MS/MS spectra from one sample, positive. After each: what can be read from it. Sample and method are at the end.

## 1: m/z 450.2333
(111.0444,14%) C6H7O2+
(155.0701,100%) C8H11O3+
(156.0759,10%)
(173.0810,23%) C8H13O4+
(217.1071,21%) C10H17O5+
(389.1881,11%)
(433.2063,86%)
(434.2104,30%)
Annotation: [2M+NH4]+ of C10H16O5; best candidate, uncertain: Lactone G (AA-DEG), O=C1CCCCC(=O)OCCOCCO1. This ion alone may not settle the call. Estimated probability 0.58. RT 378 s.

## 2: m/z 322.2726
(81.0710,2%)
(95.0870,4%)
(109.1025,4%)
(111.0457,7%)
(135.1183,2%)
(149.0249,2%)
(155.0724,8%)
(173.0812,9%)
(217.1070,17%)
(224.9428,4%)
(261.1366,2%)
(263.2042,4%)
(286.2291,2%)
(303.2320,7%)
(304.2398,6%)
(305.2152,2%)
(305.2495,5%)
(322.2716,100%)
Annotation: No confident formula. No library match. RT 379 s.

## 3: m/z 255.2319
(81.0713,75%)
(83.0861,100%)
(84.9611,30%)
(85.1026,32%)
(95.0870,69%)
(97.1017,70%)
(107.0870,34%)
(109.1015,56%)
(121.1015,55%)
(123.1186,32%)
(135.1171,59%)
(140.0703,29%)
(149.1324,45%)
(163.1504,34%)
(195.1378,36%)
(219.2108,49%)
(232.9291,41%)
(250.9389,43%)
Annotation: Composition C16H31O2+; not identified further. This scan alone may not settle the call. RT 379 s.

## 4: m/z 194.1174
(81.0714,3%)
(83.0870,3%)
(89.0602,6%)
(95.0861,4%) C7H11+
(107.0506,3%)
(107.0871,3%)
(113.9640,3%)
(121.1014,4%) C9H13+
(125.0980,2%)
(131.9760,2%)
(135.0441,50%) C8H7O2+
(135.1186,3%)
(136.0494,5%)
(139.1134,3%)
(173.1036,4%)
(177.1664,4%)
(194.1176,100%) C11H16NO2+ (precursor)
Annotation: Best ion formula, uncertain: C11H16NO2+. This scan alone may not settle the call. Estimated probability 0.90. RT 380 s.

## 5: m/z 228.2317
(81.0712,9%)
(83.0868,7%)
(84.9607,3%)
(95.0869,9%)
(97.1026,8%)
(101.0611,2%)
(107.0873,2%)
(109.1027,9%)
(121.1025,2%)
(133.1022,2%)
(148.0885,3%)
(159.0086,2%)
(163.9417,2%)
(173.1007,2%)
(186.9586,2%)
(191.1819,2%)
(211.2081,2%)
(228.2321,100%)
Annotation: Best ion formula, uncertain: C14H30NO+. RT 380 s.

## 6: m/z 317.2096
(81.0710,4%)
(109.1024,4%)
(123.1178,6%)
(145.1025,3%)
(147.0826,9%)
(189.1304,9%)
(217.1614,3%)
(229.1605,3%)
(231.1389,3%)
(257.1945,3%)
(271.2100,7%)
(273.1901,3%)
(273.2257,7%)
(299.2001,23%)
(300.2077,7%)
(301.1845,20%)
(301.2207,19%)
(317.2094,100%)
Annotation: Best ion formula, uncertain: C18H30NaO3+. This ion alone may not settle the call. RT 381 s.

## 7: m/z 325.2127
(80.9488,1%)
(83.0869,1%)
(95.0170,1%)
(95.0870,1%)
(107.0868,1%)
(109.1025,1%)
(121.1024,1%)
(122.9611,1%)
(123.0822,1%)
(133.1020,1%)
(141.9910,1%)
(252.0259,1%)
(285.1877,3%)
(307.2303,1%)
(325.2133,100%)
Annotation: Composition C20H30NaO2+; not identified further. This ion alone may not settle the call. RT 381 s.

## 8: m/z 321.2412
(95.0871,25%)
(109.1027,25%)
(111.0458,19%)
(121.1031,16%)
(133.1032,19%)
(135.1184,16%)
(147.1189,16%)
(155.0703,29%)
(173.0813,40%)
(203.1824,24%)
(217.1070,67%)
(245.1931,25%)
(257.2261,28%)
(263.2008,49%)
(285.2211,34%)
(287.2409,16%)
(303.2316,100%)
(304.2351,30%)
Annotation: Losses from the precursor: H2O to 303.2316, 2 H2O to 285.2211, CH2O2 + H2O to 257.2261. No confident formula. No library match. RT 381 s.

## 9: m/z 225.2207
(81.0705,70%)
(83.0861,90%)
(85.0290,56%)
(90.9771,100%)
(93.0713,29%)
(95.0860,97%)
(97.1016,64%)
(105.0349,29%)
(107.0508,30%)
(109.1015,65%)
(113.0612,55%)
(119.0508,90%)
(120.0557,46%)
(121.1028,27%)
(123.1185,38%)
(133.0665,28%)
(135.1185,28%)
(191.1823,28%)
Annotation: Composition C15H29O+; not identified further. This scan alone may not settle the call. RT 382 s.

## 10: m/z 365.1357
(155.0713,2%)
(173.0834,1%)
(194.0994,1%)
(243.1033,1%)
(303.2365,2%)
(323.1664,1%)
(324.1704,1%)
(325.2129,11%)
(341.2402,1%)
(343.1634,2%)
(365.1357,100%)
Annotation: Composition C20H22NaO5+; not identified further. This ion alone may not settle the call. RT 382 s.

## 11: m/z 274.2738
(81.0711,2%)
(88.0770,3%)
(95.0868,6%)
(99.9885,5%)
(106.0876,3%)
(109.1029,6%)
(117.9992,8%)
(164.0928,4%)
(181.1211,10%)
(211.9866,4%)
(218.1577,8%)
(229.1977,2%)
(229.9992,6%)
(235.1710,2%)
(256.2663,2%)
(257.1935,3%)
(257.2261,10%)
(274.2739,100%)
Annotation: Best ion formula, uncertain: C16H36NO2+. RT 382 s.

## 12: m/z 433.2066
(83.0496,6%) C5H7O+
(111.0443,14%) C6H7O2+
(127.0755,4%) C7H11O2+
(129.0546,5%) C6H9O3+
(155.0702,100%) C8H11O3+
(156.0734,10%)
(173.0807,21%) C8H13O4+
(217.1068,15%)
(389.1801,9%)
(433.2066,37%) C20H33O10+ (precursor)
Annotation: [M+H]+ of C20H32O10; best candidate, uncertain: 1,4,7,14,17,20-hexaoxacyclohexacosane-8,13,21,26-tetrone, O=C1CCCCC(=O)OCCOCCOC(=O)CCCCC(=O)OCCOCCO1. Estimated probability 0.67. RT 382 s.
Candidates for C20H32O10 [M+H]+, with the chance of each: 1,4,7,14,17,20-hexaoxacyclohexacosane-8,13,21,26-tetrone, O=C1CCCCC(=O)OCCOCCOC(=O)CCCCC(=O)OCCOCCO1 0.67; none of these 0.33

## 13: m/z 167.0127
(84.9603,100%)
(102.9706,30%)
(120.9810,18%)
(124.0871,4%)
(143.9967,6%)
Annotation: Likely inorganic or metal-containing ion. Estimated probability 0.80. RT 383 s.

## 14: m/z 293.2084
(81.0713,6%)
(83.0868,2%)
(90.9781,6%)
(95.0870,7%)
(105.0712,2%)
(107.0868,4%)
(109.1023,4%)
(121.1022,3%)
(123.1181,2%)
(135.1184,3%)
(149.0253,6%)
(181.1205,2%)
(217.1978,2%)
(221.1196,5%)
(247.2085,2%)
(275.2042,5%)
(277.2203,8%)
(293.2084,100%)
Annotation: Composition C16H30NaO3+; not identified further. This ion alone may not settle the call. RT 384 s.

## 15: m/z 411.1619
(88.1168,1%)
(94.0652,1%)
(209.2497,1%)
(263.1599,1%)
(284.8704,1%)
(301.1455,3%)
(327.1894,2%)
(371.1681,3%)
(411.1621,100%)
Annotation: Composition C18H28NaO9+; not identified further. This ion alone may not settle the call. RT 384 s.

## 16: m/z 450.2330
(111.0443,10%) C6H7O2+
(155.0701,100%) C8H11O3+
(156.0757,9%)
(173.0807,26%) C8H13O4+
(217.1073,20%) C10H17O5+
(389.1816,11%) C18H29O9+
(433.2066,84%)
(434.2095,22%)
Annotation: Likely 1,4,7,14,17,20-hexaoxacyclohexacosane-8,13,21,26-tetrone, O=C1CCCCC(=O)OCCOCCOC(=O)CCCCC(=O)OCCOCCO1 (C20H32O10, [M+NH4]+). Likely class: Carboxylic acids and derivatives. Estimated probability 0.73. RT 385 s.
Candidates for C20H32O10 [M+NH4]+, with the chance of each: 1,4,7,14,17,20-hexaoxacyclohexacosane-8,13,21,26-tetrone, O=C1CCCCC(=O)OCCOCCOC(=O)CCCCC(=O)OCCOCCO1 0.73; none of these 0.27

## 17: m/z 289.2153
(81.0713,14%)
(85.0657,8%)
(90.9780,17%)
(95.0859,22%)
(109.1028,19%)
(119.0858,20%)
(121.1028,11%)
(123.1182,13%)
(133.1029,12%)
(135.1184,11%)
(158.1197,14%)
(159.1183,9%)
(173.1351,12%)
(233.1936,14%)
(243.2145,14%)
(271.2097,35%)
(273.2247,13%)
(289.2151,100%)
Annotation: By mass alone: 119.0858 C9H11+, 95.0859 C7H11+, 85.0657 C5H9O+. No confident formula. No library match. RT 386 s.

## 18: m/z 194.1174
(81.0712,3%) C6H9+
(83.0868,2%) C6H11+
(89.0602,7%)
(93.0714,2%)
(95.0862,3%) C7H11+
(107.0495,4%) C7H7O+
(107.0871,2%)
(113.9653,3%)
(121.1028,3%)
(131.9762,2%)
(135.0441,49%) C8H7O2+
(136.0493,5%)
(173.1039,5%)
(177.1640,5%)
(194.1175,100%) C11H16NO2+ (precursor)
Annotation: Composition C11H16NO2+; not identified further. This scan alone may not settle the call. Estimated probability 0.97. RT 386 s.

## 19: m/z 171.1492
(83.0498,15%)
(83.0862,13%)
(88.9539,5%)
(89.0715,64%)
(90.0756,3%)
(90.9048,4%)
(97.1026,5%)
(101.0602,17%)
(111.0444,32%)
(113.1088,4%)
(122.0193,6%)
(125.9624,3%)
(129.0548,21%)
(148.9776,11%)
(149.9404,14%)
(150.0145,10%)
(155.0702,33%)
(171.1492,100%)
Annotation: C9H19N2O+; most likely C9H18N2O as [M+H]+. No structure assigned. RT 386 s.

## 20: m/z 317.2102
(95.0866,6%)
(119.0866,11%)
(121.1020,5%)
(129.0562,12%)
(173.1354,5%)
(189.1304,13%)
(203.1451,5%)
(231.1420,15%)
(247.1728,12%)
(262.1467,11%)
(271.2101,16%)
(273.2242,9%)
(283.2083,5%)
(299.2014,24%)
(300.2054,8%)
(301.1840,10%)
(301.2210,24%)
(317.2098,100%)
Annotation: Losses from the precursor: H2O to 299.2014. By mass alone: 121.1020 C9H13+, 119.0866 C9H11+. No confident formula. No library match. RT 387 s.

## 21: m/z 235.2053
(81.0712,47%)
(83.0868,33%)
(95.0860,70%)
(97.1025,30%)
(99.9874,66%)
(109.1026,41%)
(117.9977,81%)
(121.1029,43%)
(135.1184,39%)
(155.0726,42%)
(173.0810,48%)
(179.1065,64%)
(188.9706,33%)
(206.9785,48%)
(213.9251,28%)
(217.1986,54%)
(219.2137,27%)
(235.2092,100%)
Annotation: Composition C16H27O+; not identified further. This scan alone may not settle the call. RT 387 s.

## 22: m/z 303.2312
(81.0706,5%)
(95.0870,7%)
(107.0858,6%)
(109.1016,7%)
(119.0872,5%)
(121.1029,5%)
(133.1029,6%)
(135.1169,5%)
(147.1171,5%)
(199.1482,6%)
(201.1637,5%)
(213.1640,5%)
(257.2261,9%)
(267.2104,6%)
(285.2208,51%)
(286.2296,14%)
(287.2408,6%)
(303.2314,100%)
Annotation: Composition C20H31O2+; not identified further. RT 388 s.

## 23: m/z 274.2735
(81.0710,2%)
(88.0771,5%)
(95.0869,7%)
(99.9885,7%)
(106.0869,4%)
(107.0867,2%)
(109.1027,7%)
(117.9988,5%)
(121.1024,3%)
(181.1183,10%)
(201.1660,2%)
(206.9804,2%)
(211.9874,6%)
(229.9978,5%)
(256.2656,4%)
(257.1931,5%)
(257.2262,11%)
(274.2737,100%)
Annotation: Best ion formula, uncertain: C16H36NO2+. RT 388 s.

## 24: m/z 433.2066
(83.0497,6%) C5H7O+
(111.0443,15%) C6H7O2+
(127.0755,5%) C7H11O2+
(129.0547,4%) C6H9O3+
(155.0702,100%) C8H11O3+
(156.0735,12%)
(173.0808,22%) C8H13O4+
(217.1068,16%)
(389.1797,10%)
(433.2065,43%) C20H33O10+ (precursor)
Annotation: [M+H]+ of C20H32O10; best candidate, uncertain: 1,4,7,14,17,20-hexaoxacyclohexacosane-8,13,21,26-tetrone, O=C1CCCCC(=O)OCCOCCOC(=O)CCCCC(=O)OCCOCCO1. Estimated probability 0.67. RT 388 s.
Candidates for C20H32O10 [M+H]+, with the chance of each: 1,4,7,14,17,20-hexaoxacyclohexacosane-8,13,21,26-tetrone, O=C1CCCCC(=O)OCCOCCOC(=O)CCCCC(=O)OCCOCCO1 0.67; none of these 0.33

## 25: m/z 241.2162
(81.0707,77%) C6H9+
(83.0868,39%) C6H11+
(85.0661,18%)
(93.0711,21%) C7H9+
(95.0870,100%)
(97.0659,14%) C6H9O+
(97.1025,50%) C7H13+
(99.0816,13%) C6H11O+
(107.0869,21%) C8H11+
(109.1015,88%) C8H13+
(113.0978,13%)
(121.1022,20%) C9H13+
(123.1180,29%) C9H15+
(135.1183,20%)
(163.1489,13%) C12H19+
(200.2029,16%)
(205.1980,13%)
(241.2198,76%) C15H29O2+ (precursor)
Annotation: Best ion formula, uncertain: C15H29O2+. This ion alone may not settle the call. Estimated probability 0.87. RT 389 s.

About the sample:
Species: Homo sapiens
Instrument: Q Exactive
Preparation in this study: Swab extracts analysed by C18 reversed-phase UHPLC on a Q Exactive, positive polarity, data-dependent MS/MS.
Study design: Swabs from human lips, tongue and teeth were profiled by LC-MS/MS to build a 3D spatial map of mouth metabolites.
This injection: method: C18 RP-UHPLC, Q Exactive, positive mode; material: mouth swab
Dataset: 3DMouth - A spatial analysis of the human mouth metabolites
